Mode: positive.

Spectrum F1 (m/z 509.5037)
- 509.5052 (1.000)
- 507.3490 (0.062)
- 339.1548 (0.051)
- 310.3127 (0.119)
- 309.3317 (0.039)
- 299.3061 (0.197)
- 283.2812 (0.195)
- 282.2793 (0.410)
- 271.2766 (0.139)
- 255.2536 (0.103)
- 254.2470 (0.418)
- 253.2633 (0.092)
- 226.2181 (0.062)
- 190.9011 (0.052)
Best ion formula, uncertain: C32H65N2O2+. tR 9.7 min.
Peaks: 509.5052 C32H65N2O2+ precursor | 299.3061 C18H39N2O+ | 282.2793 C18H36NO+ | 254.2470 C16H32NO+ | 253.2633 C16H33N2+
Structure candidates for C32H64N2O2 [M+H]+, most likely first: 14% N-[2-(tetradecanoylamino)ethyl]hexadecanamide, CCCCCCCCCCCCCCCC(=O)NCCNC(=O)CCCCCCCCCCCCC | 5% N-[4-(tetradecanoylamino)butyl]tetradecanamide, CCCCCCCCCCCCCC(=O)NCCCCNC(=O)CCCCCCCCCCCCC | 3% N-[1-(tetradecanoylamino)butyl]tetradecanamide, CCCCCCCCCCCCCC(=O)NC(CCC)NC(=O)CCCCCCCCCCCCC | 78% other

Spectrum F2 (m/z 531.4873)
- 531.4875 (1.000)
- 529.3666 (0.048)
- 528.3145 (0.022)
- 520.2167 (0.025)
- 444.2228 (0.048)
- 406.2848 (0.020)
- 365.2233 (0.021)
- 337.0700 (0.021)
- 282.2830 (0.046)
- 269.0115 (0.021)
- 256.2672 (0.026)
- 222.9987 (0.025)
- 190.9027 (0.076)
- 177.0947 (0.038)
Composition C32H64N2NaO2+; not identified further. This ion alone may not settle the call. tR 9.7 min.

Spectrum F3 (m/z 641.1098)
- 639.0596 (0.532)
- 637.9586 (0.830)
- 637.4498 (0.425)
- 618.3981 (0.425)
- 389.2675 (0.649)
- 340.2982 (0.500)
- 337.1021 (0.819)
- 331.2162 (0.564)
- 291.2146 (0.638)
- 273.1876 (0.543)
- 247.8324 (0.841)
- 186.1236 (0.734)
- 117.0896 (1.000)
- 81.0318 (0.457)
Best ion formula, uncertain: C30H25O16+. This scan alone may not settle the call. tR 9.8 min.

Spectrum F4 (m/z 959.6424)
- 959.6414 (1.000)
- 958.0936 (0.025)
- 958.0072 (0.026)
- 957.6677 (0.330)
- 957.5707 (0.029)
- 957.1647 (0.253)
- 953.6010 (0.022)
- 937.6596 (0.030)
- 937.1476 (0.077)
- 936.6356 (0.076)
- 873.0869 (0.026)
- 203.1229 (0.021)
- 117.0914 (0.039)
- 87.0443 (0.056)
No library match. Formula: undetermined. Small ions: 117.0914 C6H13O2+, 87.0443 C4H7O2+. tR 9.8 min.

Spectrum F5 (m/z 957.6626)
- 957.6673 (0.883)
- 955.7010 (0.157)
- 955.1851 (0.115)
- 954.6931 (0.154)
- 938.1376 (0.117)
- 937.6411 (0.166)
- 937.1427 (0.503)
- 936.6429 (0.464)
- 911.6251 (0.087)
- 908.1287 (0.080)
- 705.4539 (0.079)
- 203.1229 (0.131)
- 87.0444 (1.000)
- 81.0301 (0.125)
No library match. Formula: undetermined. Small ions: 87.0444 C4H7O2+. tR 9.8 min.

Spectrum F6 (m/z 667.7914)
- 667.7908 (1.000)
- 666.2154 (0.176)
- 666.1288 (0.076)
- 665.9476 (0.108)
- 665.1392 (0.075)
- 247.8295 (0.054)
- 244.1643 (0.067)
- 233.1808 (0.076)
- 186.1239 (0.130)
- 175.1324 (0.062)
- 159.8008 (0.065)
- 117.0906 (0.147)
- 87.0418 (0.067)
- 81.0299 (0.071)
Likely inorganic or metal-containing ion. This scan alone may not settle the call. tR 9.9 min.

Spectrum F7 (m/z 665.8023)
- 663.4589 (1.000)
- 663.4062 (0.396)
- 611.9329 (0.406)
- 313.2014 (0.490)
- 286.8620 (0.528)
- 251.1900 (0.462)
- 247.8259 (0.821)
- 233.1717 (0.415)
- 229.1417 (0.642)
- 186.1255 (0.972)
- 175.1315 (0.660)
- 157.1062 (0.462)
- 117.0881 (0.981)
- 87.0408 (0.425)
Likely inorganic or metal-containing ion. This scan alone may not settle the call. tR 9.9 min.

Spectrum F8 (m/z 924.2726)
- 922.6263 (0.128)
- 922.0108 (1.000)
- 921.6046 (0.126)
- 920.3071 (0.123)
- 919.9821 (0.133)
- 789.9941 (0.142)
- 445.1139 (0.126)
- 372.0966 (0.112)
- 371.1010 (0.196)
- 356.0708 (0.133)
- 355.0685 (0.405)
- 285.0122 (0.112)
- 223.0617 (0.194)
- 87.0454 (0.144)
Likely siloxane background ion. This scan alone may not settle the call. tR 9.9 min.

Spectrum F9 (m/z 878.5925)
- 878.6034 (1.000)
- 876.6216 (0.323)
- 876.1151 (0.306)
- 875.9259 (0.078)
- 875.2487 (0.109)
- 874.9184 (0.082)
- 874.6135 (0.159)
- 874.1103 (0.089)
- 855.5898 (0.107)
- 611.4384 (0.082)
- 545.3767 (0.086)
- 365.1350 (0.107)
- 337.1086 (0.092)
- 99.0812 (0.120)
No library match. Formula: undetermined. Small ions: 99.0812 C6H11O+. tR 9.9 min.

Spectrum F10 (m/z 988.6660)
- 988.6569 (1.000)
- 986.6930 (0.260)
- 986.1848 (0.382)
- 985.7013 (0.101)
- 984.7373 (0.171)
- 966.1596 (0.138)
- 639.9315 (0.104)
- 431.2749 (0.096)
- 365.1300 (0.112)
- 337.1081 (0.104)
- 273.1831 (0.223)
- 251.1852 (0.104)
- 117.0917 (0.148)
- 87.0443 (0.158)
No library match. Formula: undetermined. Small ions: 117.0917 C6H13O2+, 87.0443 C4H7O2+. tR 9.9 min.

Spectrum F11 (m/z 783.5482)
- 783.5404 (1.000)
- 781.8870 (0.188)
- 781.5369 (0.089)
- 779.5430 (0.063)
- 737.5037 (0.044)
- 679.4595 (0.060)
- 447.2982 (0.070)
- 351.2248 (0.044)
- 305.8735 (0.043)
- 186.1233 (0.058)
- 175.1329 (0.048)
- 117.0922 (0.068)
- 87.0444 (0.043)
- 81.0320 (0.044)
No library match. Formula: undetermined. Neutral losses: C2H6O to 737.5037. Small ions: 87.0444 C4H7O2+. tR 9.9 min.

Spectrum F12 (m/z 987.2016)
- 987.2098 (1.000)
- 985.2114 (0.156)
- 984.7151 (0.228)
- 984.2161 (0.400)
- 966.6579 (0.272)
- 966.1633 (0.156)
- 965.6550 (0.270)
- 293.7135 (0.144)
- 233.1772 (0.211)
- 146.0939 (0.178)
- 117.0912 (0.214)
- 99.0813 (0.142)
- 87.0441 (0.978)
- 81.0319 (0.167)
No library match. Formula: undetermined. Small ions: 117.0912 C6H13O2+, 87.0441 C4H7O2+. tR 10.0 min.

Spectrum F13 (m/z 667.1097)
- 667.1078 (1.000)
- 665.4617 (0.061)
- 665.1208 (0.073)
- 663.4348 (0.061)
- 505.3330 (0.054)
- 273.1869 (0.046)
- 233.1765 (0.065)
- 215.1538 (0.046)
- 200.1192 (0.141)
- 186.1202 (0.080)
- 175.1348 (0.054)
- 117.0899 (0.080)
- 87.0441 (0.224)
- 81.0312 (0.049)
Likely inorganic or metal-containing ion. This scan alone may not settle the call. tR 10.0 min.

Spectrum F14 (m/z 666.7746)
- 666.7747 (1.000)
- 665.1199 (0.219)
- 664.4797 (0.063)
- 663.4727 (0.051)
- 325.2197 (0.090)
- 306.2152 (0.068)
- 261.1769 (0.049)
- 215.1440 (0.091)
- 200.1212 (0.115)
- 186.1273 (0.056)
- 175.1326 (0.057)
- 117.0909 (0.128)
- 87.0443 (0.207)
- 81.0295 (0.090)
Likely inorganic or metal-containing ion. This scan alone may not settle the call. tR 10.0 min.

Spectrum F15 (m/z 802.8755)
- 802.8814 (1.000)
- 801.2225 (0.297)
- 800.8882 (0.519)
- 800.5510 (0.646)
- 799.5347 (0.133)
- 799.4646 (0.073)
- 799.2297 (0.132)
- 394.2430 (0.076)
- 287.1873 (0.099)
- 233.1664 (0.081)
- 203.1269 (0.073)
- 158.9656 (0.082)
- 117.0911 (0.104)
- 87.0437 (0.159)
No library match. Formula: undetermined. Small ions: 117.0911 C6H13O2+, 87.0437 C4H7O2+. tR 10.1 min.

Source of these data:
Acquired on: maXis
Study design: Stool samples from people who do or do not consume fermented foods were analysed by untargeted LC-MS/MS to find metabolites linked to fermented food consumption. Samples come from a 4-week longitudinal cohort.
This injection: run type: blank
Dataset: Danone fermentation study
Keywords: fecal, fermentation, fermented foods
